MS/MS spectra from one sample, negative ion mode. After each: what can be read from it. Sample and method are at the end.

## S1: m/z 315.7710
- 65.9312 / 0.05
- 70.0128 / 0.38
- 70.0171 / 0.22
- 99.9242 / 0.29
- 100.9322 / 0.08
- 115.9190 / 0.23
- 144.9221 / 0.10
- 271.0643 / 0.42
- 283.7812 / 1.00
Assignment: Reads as inorganic or metal-containing ion. The spectrum may be mixed. Retention time: 1.7 min. Collision energy 21.5.

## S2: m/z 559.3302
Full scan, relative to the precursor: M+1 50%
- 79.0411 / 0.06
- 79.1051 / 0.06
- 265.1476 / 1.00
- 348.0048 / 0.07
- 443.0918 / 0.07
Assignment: Tentative formulas, best first: C29H51O8S- (score 0.26, explains 49%). Retention time: 1.3 min. Collision energy 21.5.

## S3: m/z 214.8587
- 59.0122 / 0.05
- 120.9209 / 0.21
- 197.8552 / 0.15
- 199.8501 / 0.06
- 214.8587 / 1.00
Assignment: Reads as inorganic or metal-containing ion. The spectrum may be mixed. Retention time: 1.6 min. Collision energy 21.5.

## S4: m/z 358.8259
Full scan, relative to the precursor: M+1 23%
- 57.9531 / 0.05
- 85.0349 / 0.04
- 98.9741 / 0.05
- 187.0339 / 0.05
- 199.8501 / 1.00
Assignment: Reads as inorganic or metal-containing ion. Retention time: 1.9 min. Collision energy 21.5.

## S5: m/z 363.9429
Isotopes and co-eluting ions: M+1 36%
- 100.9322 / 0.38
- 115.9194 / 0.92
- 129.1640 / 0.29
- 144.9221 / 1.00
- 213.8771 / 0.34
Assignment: Reads as inorganic or metal-containing ion. Retention time: 2.2 min. Collision energy 21.5.

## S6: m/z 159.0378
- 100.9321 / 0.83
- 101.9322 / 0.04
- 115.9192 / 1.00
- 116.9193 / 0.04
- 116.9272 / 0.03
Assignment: Reads as inorganic or metal-containing ion. The spectrum may be mixed. Retention time: 1.8 min. Collision energy 21.5.

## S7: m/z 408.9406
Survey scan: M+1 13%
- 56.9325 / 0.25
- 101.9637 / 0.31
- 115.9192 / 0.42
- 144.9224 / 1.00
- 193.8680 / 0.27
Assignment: Reads as inorganic or metal-containing ion. Retention time: 0.1 min. Collision energy 21.5.

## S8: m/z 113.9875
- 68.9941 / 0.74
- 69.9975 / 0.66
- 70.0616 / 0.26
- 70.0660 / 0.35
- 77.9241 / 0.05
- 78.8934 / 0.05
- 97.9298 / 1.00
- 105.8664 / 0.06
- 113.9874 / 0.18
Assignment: Precursor loses CO2 to 69.9975. The spectrum may be mixed. Retention time: 0.8 min. Collision energy 21.5.

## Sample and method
Sample origin: Solanum lycopersicum
MS platform: Thermo Q Exactive Plus Orbitrap
Sample metadata: treatment: control (no waterlogging); material: roots; extract: isopropanol/chloroform/methanol lipid extraction; method: C30 reversed phase, negative mode; strain: Moneymaker; chromatography: Reversed phase; Thermo Accucore C30 (150 x 2.1mm,2.6um)
Dataset: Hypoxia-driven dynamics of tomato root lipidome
